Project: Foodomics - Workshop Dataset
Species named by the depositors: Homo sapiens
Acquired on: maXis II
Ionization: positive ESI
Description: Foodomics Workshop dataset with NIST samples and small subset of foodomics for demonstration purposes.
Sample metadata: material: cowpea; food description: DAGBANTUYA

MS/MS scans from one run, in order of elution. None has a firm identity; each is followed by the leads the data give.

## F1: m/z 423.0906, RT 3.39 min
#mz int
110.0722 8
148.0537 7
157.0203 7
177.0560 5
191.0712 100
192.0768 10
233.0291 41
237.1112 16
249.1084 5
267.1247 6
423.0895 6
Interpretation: Candidate ion formulas, none certain: C13H20N4O10P+ (100% of fragment height).

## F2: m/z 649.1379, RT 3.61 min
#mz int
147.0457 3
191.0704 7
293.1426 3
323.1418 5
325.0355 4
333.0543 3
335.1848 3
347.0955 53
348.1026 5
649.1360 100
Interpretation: [M+Na]+ of C27H30O17; probably Quercetin 3-O-sophoroside, O=c1c(OC2OC(CO)C(O)C(O)C2OC2OC(CO)C(O)C(O)C2O)c(-c2ccc(O)c(O)c2)oc2cc(O)cc(O)c12 or a near isomer. Estimated probability 0.87.
Fragment ions: 147.0457 = C9H7O2+; 293.1426 = C16H21O5+; 323.1418 = C22H20NaO+; 325.0355 = C15H10NaO7+
Ranked candidates for C27H30O17 [M+Na]+: Quercetin 3-gentiobioside, O=c1c(OC2OC(COC3OC(CO)C(O)C(O)C3O)C(O)C(O)C2O)c(-c2ccc(O)c(O)c2)oc2cc(O)cc(O)c12 (0.10); Quercetin 3-O-sophoroside, O=c1c(OC2OC(CO)C(O)C(O)C2OC2OC(CO)C(O)C(O)C2O)c(-c2ccc(O)c(O)c2)oc2cc(O)cc(O)c12 (0.03); none of these (0.87)

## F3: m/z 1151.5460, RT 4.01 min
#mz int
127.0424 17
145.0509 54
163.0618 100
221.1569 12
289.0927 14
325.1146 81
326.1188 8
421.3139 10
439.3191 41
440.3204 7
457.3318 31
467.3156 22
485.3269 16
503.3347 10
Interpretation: [M+H]+ of C54H86O26; a weak lead is CC1(C)CCC2(C(=O)OC3OC(COC4OC(CO)C(O)C(O)C4OC4OC(CO)C(O)C(O)C4O)C(O)C(OC4OC(CO)C(O)C(O)C4O)C3O)C(O)CC3(C)C(=CCC4C5(C)CCC(O)C(C)(C(=O)O)C5CCC43C)C2C1 or something close to it. Estimated probability 0.52.
Fragment ions: 145.0509 = C6H9O4+; 163.0618 = C6H11O5+; 221.1569 = C14H21O2+; 289.0927 = C12H17O8+; 325.1146 = C12H21O10+; 421.3139 = C29H41O2+; 457.3318 = C29H45O4+; 467.3156 = C30H43O4+; 503.3347 = C37H43O+
Ranked candidates for C54H86O26 [M+H]+: CC1(C)CCC2(C(=O)OC3OC(COC4OC(CO)C(O)C(O)C4OC4OC(CO)C(O)C(O)C4O)C(O)C(OC4OC(CO)C(O)C(O)C4O)C3O)C(O)CC3(C)C(=CCC4C5(C)CCC(O)C(C)(C(=O)O)C5CCC43C)C2C1 (0.11); CC1(C)CCC2(C(=O)OC3OC(COC4OC(COC5OC(CO)C(O)C(O)C5O)C(O)C(O)C4O)C(O)C(OC4OC(CO)C(O)C(O)C4O)C3O)C(O)CC3(C)C(=CCC4C5(C)CCC(O)C(C)(C(=O)O)C5CCC43C)C2C1 (0.03); none of these (0.86)

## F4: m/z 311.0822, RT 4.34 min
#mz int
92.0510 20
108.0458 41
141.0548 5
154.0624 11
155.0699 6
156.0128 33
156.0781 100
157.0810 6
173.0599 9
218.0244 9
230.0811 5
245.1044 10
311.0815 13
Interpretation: Likely Sulfadimethoxine, COc1cc(NS(=O)(=O)c2ccc(N)cc2)nc(OC)n1 (C12H14N4O4S, [M+H]+). Estimated probability 0.79.
Fragment ions: 92.0510 = C6H6N+; 108.0458 = C6H6NO+; 154.0624 = C6H8N3O2+; 156.0128 = C6H6NO2S+; 156.0781 = C6H10N3O2+; 245.1044 = C12H13N4O2+; 311.0815 = C12H15N4O4S+ precursor
Ranked candidates for C12H14N4O4S [M+H]+: Sulfadimethoxine, COc1cc(NS(=O)(=O)c2ccc(N)cc2)nc(OC)n1 (0.79); sulphamoprine, COc1cc(OC)nc(NS(=O)(=O)c2ccc(N)cc2)n1 (0.09); Sulfadoxine, COc1ncnc(NS(=O)(=O)c2ccc(N)cc2)c1OC (0.05); none of these (0.07)

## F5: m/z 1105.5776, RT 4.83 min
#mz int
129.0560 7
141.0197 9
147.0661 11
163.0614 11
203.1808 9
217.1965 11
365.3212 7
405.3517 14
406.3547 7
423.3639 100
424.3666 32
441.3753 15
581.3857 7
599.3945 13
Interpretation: [M+H]+ of C54H88O23; a weak lead is CC1OC(OC2C(OC3C(OC4C(OC5CCC6(C)C(CCC7(C)C6CC=C6C8CC(C)(C)CC(O)C8(C)CCC67C)C5(C)CO)OC(C(=O)O)C(O)C4O)OC(CO)C(O)C3O)OC(CO)C(O)C2O)C(O)C(O)C1O or something close to it. Class: Prenol lipids. Estimated probability 0.53.
Fragment ions: 129.0560 = C6H9O3+; 141.0197 = C6H5O4+; 147.0661 = C6H11O4+; 163.0614 = C6H11O5+; 203.1808 = C15H23+; 217.1965 = C16H25+; 365.3212 = C27H41+; 405.3517 = C30H45+; 423.3639 = C30H47O+; 441.3753 = C30H49O2+
Ranked candidates for C54H88O23 [M+H]+: Primulic acid, CC1OC(OC2C(OC3CCC4(C)C(CCC5(C)C4CC=C4C6CC(C)(C)CCC6(CO)C(O)CC45C)C3(C)C)OC(C(=O)O)C(OC3OC(COC4OC(CO)C(O)C(O)C4O)C(O)C(O)C3O)C2O)C(O)C(O)C1O (0.09); CC1OC(OC2C(OC3OC(CO)C(O)C(O)C3OC3OC(CO)C(O)C(O)C3O)OC(C(=O)OC3CCC4(C)C(CCC5(C)C4CC=C4C6CC(C)(C)CCC6(CO)C(O)CC45C)C3(C)C)C(O)C2O)C(O)C(O)C1O (0.07); CC1OC(OC2C(OC3C(OC4C(OC5CCC6(C)C(CCC7(C)C6CC=C6C8CC(C)(C)CC(O)C8(C)CCC67C)C5(C)CO)OC(C(=O)O)C(O)C4O)OC(CO)C(O)C3O)OC(CO)C(O)C2O)C(O)C(O)C1O (0.05); Comploside II, CC1OC(OC2C(OC3C(OC4CCC5(C)C(CCC6(C)C5CC=C5C7CC(C)(C)CC(OC8OC(CO)C(O)C(O)C8O)C7(C)CCC56C)C4(C)CO)OC(C(=O)O)C(O)C3O)OC(CO)C(O)C2O)C(O)C(O)C1O (0.05); none of these (0.74)

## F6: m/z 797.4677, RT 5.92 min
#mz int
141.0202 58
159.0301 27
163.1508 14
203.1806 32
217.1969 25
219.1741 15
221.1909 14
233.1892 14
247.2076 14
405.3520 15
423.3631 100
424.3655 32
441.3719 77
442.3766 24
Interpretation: [M+H]+ of C42H68O14; a weak lead is Soyasaponin III, CC1(C)CC(O)C2(C)CCC3(C)C(=CCC4C5(C)CCC(OC6OC(C(=O)O)C(O)C(O)C6OC6OC(CO)C(O)C(O)C6O)C(C)(CO)C5CCC43C)C2C1 or something close to it. Class: Prenol lipids. Estimated probability 0.67.
Fragment ions: 141.0202 = C6H5O4+; 159.0301 = C6H7O5+; 163.1508 = C12H19+; 203.1806 = C15H23+; 217.1969 = C16H25+; 219.1741 = C15H23O+; 221.1909 = C15H25O+; 247.2076 = C17H27O+; 405.3520 = C30H45+; 423.3631 = C30H47O+; 441.3719 = C30H49O2+
Ranked candidates for C42H68O14 [M+H]+: Soyasaponin III, CC1(C)CC(O)C2(C)CCC3(C)C(=CCC4C5(C)CCC(OC6OC(C(=O)O)C(O)C(O)C6OC6OC(CO)C(O)C(O)C6O)C(C)(CO)C5CCC43C)C2C1 (0.67); CC1(C)CC2C3=CCC4C5(C)CCC(OC6OC(C(=O)O)C(O)C(O)C6OC6OC(CO)C(O)C(O)C6O)C(C)(CO)C5CCC4(C)C3(C)CCC2(C)CC1O (0.07); none of these (0.26)

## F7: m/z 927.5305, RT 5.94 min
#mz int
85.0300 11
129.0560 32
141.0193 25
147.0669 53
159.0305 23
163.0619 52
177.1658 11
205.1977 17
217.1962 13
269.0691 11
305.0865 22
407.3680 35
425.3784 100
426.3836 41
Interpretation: C48H79O17+; most likely C48H78O17 as [M+H]+. No structure assigned. Class: Organooxygen compounds. Estimated probability 0.98.
Fragment ions: 85.0300 = C4H5O2+; 129.0560 = C6H9O3+; 141.0193 = C6H5O4+; 147.0669 = C6H11O4+; 159.0305 = C6H7O5+; 163.0619 = C6H11O5+; 177.1658 = C13H21+; 205.1977 = C15H25+; 217.1962 = C16H25+; 269.0691 = C12H13O7+; 407.3680 = C30H47+; 425.3784 = C30H49O+
Ranked candidates for C48H78O17 [M+H]+: CC1OC(OC2C(OC3C(OC4CCC5(C)C(CCC6(C)C5CC=C5C7CC(C)(C)CC(O)C7(C)CCC56C)C4(C)C)OC(C(=O)O)C(O)C3O)OC(CO)C(O)C2O)C(O)C(O)C1O (0.30); none of these (0.70)

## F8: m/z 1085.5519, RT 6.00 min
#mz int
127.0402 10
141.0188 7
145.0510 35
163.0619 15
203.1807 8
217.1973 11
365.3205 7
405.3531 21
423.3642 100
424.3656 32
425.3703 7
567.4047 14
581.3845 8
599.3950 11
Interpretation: [M+H]+ of C54H84O22; a weak lead is CC1=C(O)C(=O)CC(OC2CC(C)(C)CC3C4=CCC5C6(C)CCC(OC7OC(C(=O)O)C(O)C(O)C7OC7OC(CO)C(O)C(O)C7OC7OC(CO)C(O)C(O)C7O)C(C)(CO)C6CCC5(C)C4(C)CCC23C)O1 or something close to it. Class: Prenol lipids. Estimated probability 0.70.
Fragment ions: 127.0402 = C6H7O3+; 141.0188 = C6H5O4+; 145.0510 = C6H9O4+; 163.0619 = C6H11O5+; 203.1807 = C15H23+; 217.1973 = C16H25+; 365.3205 = C27H41+; 405.3531 = C30H45+; 423.3642 = C30H47O+; 599.3950 = C36H55O7+
Ranked candidates for C54H84O22 [M+H]+: CC1=C(O)C(=O)CC(OC2CC(C)(C)CC3C4=CCC5C6(C)CCC(OC7OC(C(=O)O)C(O)C(O)C7OC7OC(CO)C(O)C(O)C7OC7OC(CO)C(O)C(O)C7O)C(C)(CO)C6CCC5(C)C4(C)CCC23C)O1 (0.70); CC1=C(O)C(=O)CC(OC23CCC(C)(C)CC2C2=CCC4C5(C)CCC(OC6OC(C(=O)O)C(O)C(O)C6OC6OC(CO)C(O)C(O)C6OC6OC(CO)C(O)C(O)C6O)C(C)(CO)C5CCC4(C)C2(C)CC3C)O1 (0.07); none of these (0.23)

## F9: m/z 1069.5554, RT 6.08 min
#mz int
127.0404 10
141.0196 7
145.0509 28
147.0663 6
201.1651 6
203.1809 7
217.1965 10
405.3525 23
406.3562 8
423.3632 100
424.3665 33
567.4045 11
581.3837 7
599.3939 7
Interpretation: [M+H]+ of C54H84O21; probably Soyasaponin bg, CC1=C(O)C(=O)CC(OC2CC(C)(C)CC3C4=CCC5C6(C)CCC(OC7OC(C(=O)O)C(O)C(O)C7OC7OC(CO)C(O)C(O)C7OC7OC(C)C(O)C(O)C7O)C(C)(CO)C6CCC5(C)C4(C)CCC23C)O1 or a near isomer. Estimated probability 0.72.
Fragment ions: 127.0404 = C6H7O3+; 141.0196 = C6H5O4+; 145.0509 = C6H9O4+; 147.0663 = C6H11O4+; 201.1651 = C15H21+; 203.1809 = C15H23+; 217.1965 = C16H25+; 405.3525 = C30H45+; 423.3632 = C30H47O+; 599.3939 = C36H55O7+
Ranked candidates for C54H84O21 [M+H]+: Soyasaponin bg, CC1=C(O)C(=O)CC(OC2CC(C)(C)CC3C4=CCC5C6(C)CCC(OC7OC(C(=O)O)C(O)C(O)C7OC7OC(CO)C(O)C(O)C7OC7OC(C)C(O)C(O)C7O)C(C)(CO)C6CCC5(C)C4(C)CCC23C)O1 (0.72); none of these (0.28)

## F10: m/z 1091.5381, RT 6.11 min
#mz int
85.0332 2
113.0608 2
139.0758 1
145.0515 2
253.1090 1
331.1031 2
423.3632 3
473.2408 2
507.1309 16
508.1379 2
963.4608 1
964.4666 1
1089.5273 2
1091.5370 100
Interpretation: [M+Na]+ of C54H84O21; probably Soyasaponin bg, CC1=C(O)C(=O)CC(OC2CC(C)(C)CC3C4=CCC5C6(C)CCC(OC7OC(C(=O)O)C(O)C(O)C7OC7OC(CO)C(O)C(O)C7OC7OC(C)C(O)C(O)C7O)C(C)(CO)C6CCC5(C)C4(C)CCC23C)O1 or a near isomer. Estimated probability 0.81.
Fragment ions: 113.0608 = C6H9O2+; 145.0515 = C6H9O4+
Ranked candidates for C54H84O21 [M+Na]+: Soyasaponin bg, CC1=C(O)C(=O)CC(OC2CC(C)(C)CC3C4=CCC5C6(C)CCC(OC7OC(C(=O)O)C(O)C(O)C7OC7OC(CO)C(O)C(O)C7OC7OC(C)C(O)C(O)C7O)C(C)(CO)C6CCC5(C)C4(C)CCC23C)O1 (0.81); none of these (0.19)

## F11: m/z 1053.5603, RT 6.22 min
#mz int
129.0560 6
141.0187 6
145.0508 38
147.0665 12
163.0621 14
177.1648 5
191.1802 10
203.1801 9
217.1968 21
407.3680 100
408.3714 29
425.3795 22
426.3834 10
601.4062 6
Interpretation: [M+H-2H2O]+ of C54H88O22; a weak lead is CC1OC(OC2C(OC3C(OC4CCC5(C)C(CCC6(C)C5CC=C5C7CC(C)(C)CC(O)C7(C)CCC56C)C4(C)C)OC(C(=O)O)C(O)C3O)OC(CO)C(O)C2OC2OC(CO)C(O)C(O)C2O)C(O)C(O)C1O or something close to it. Estimated probability 0.51.
Fragment ions: 129.0560 = C6H9O3+; 141.0187 = C6H5O4+; 145.0508 = C6H9O4+; 147.0665 = C6H11O4+; 163.0621 = C6H11O5+; 177.1648 = C13H21+; 191.1802 = C14H23+; 203.1801 = C15H23+; 217.1968 = C16H25+; 407.3680 = C30H47+; 425.3795 = C30H49O+; 601.4062 = C32H57O10+
Ranked candidates for C54H88O22 [M+H-2H2O]+: CC1OC(OC2C(OC3C(OC4CCC5(C)C(CCC6(C)C5CC=C5C7CC(C)(C)CC(O)C7(C)CCC56C)C4(C)C)OC(C(=O)O)C(O)C3O)OC(CO)C(O)C2OC2OC(CO)C(O)C(O)C2O)C(O)C(O)C1O (0.08); CC1OC(OC2C(OC3C(OC4CCC5(C)C(CCC6(C)C5CC=C5C7CC(C)(C)CC(OC8OC(CO)C(O)C(O)C8O)C7(C)CCC56C)C4(C)C)OC(C(=O)O)C(O)C3O)OC(CO)C(O)C2O)C(O)C(O)C1O (0.05); none of these (0.87)

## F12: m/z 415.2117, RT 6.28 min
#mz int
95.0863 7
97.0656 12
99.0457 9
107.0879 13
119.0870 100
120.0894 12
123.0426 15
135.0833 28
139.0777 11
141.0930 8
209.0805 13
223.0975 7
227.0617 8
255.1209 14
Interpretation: Tentative composition C24H31O6+. Estimated probability 0.53.
Fragment ions: 95.0863 = C7H11+; 97.0656 = C6H9O+; 99.0457 = C5H7O2+; 107.0879 = C8H11+; 119.0870 = C9H11+; 135.0833 = C9H11O+; 139.0777 = C8H11O2+; 141.0930 = C8H13O2+; 223.0975 = C12H15O4+
Ranked candidates: COCC(Cc1ccc(OC)c(OC)c1)C(COC)Cc1cc(OC)c2c(c1)OCO2 as [M+H-H2O]+ (0.12); Dimethyldibenzylidene sorbitol, Cc1ccc(C2OC3COC(c4ccc(C)c(C)c4)OC3C(C(O)CO)O2)cc1C as [M+H]+ (0.08); none of these (0.80)

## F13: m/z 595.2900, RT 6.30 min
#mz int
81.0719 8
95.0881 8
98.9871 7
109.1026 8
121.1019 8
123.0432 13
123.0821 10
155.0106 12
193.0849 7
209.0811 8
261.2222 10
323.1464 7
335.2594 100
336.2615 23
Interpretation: A weak lead: LPI 18:3, C27H47O12P, [M+H]+. Estimated probability 0.59.
Fragment ions: 81.0719 = C6H9+; 95.0881 = C7H11+; 109.1026 = C8H13+; 121.1019 = C9H13+; 155.0106 = C3H8O5P+; 261.2222 = C18H29O+; 335.2594 = C21H35O3+

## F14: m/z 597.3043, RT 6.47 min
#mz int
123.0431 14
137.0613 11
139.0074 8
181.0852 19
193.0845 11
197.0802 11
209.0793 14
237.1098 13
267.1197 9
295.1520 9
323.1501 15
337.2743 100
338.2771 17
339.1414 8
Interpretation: A weak lead: LPI 18:2, C27H49O12P, [M+H]+. This scan alone may not settle the call. Estimated probability 0.62.
Fragment ions: 323.1501 = C17H23O6+; 337.2743 = C21H37O3+

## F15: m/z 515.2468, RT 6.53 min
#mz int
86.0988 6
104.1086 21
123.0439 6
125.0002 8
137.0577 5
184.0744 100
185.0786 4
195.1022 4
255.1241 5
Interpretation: Low-mass fragments fit 104.1086 C5H14NO+, 86.0988 C5H12N+. Commonly read as 104.1086 (choline), though other structures fit.
